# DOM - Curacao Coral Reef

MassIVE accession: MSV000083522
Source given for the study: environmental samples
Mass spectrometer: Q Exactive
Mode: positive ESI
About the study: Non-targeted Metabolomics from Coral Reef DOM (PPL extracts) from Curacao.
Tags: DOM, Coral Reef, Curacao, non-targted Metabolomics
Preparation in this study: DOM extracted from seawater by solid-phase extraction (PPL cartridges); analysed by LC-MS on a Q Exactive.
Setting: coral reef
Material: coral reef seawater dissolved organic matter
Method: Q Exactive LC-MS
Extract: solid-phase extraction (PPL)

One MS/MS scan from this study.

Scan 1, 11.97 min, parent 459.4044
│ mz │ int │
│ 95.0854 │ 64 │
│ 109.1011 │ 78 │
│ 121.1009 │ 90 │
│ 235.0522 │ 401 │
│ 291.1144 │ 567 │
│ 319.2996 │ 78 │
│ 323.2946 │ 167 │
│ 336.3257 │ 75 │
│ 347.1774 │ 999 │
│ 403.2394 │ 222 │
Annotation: Low-mass fragments fit 121.1009 C9H13+, 109.1011 C8H13+, 95.0854 C7H11+.
